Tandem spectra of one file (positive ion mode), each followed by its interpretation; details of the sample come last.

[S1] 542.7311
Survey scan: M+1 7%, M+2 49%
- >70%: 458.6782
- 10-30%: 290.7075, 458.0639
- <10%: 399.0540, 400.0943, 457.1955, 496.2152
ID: Reads as inorganic or metal-containing ion. A better scan would help confirm this. tR 702 s. CE 35.

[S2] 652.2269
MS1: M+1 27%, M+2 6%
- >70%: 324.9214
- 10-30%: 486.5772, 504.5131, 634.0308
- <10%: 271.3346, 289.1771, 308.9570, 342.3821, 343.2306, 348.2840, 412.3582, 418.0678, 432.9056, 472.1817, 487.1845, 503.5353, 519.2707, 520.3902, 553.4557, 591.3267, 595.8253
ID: Formula candidates: C27H44NO13P2+ (46% of fragment height). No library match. tR 716 s. CE 35.

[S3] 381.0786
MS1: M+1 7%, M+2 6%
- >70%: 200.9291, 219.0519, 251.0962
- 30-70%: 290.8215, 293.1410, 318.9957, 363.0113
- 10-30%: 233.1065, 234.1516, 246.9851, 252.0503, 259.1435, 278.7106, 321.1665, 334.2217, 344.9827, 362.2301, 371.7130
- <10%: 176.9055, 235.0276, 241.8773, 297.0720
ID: Formula candidates: C13H23N2O5P2S+ (41% of fragment height). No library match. tR 845 s. CE 35.

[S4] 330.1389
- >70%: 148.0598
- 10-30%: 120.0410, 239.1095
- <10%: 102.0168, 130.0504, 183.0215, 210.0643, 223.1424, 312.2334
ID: Fragments with one fitting formula: 130.0504 C5H8NO3+. Formula candidates: C11H24NO10+ (36% of fragment height). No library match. tR 726 s. CE 35.

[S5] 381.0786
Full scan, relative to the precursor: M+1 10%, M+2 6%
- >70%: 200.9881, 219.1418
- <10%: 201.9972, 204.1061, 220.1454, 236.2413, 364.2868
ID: Formula candidates: C13H23N2O5P2S+ (76% of fragment height). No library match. tR 766 s. CE 35.

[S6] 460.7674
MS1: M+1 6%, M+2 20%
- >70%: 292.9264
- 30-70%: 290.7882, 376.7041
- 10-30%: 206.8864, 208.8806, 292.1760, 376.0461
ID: Reads as inorganic or metal-containing ion. tR 697 s. CE 35.

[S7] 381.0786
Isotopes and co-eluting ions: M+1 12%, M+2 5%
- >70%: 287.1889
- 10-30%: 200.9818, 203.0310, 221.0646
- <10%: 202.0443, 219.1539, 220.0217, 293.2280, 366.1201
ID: Reads as inorganic or metal-containing ion. A better scan would help confirm this. tR 797 s. CE 35.

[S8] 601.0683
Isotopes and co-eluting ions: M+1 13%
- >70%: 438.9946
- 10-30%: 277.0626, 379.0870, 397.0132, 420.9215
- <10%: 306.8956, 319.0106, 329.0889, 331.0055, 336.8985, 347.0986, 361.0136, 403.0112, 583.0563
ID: Formula candidates: C18H28NaO17P2+ (94% of fragment height). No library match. tR 861 s. CE 35.

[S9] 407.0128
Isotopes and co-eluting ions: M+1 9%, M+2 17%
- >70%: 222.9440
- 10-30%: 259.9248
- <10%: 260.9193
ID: Reads as inorganic or metal-containing ion. tR 707 s. CE 35.

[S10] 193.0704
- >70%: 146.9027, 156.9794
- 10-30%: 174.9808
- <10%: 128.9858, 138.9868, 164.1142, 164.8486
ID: Tentative composition C7H13O6+. A better scan would help confirm this. Much of the strong signal is not assigned to this ion. The spectrum may be mixed. tR 799 s. CE 35.

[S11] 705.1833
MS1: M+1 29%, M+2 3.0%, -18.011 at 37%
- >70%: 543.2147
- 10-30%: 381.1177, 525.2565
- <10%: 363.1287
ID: Formula candidates: C24H42KO21+ (94% of fragment height). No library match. tR 784 s. CE 35.

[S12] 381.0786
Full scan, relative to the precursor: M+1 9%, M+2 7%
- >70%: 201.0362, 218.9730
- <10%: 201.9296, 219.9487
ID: Reads as inorganic or metal-containing ion. A better scan would help confirm this. tR 806 s. CE 35.

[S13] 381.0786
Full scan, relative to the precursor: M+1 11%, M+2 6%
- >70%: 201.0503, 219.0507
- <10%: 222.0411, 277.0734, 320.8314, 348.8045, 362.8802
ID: Reads as inorganic or metal-containing ion. A better scan would help confirm this. tR 804 s. CE 35.

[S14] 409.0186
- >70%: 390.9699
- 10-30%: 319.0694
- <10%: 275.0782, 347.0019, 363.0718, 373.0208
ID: Reads as inorganic or metal-containing ion. The spectrum may be mixed. tR 891 s. CE 35.

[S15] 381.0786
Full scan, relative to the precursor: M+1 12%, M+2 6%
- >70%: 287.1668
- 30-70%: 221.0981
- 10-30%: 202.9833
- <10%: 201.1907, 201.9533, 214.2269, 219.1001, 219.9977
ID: Reads as inorganic or metal-containing ion. A better scan would help confirm this. tR 796 s. CE 35.

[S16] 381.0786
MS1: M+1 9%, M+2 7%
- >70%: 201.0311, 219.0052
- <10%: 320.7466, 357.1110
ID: Reads as inorganic or metal-containing ion. A better scan would help confirm this. tR 806 s. CE 35.

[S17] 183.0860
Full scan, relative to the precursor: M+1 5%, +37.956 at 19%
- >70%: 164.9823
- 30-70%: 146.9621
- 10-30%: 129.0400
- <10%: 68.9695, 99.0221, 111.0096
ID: Reads as inorganic or metal-containing ion. A better scan would help confirm this. tR 761 s. CE 35.

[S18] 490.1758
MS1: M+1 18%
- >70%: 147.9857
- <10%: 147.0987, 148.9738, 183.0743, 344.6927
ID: Formula candidates: C25H27F3N3O2S+ (79% of fragment height). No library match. tR 719 s. CE 35.

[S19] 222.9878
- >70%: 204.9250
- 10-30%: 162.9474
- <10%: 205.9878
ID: Reads as inorganic or metal-containing ion. tR 704 s. CE 35.

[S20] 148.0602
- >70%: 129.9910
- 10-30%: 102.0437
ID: Ion formula C5H10NO4+; adduct and structure open. Much of the strong signal is not assigned to this ion. tR 718 s. CE 35.

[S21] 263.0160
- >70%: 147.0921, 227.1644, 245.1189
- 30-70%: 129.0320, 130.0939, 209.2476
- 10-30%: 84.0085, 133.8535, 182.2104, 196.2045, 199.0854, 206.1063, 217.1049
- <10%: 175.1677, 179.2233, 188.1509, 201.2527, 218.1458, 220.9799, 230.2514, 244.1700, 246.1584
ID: No formula scored well. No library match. tR 799 s. CE 35.

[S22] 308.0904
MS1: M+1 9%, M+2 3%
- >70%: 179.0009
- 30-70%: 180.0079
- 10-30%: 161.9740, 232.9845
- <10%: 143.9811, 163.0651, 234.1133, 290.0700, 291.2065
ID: No formula scored well. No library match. tR 838 s. CE 35.

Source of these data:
Listed for the study as a whole: Petroselinum crispum, blank sample
Mass spectrometer: LTQ-FT (Thermo Fisher Scientific)
Run details: cultivar: Paramount; treatment: cultivation shelf grown; organism: Petroselinum crispum; tissue: shoot
Dataset: LC-MS analysis of parsley
Repository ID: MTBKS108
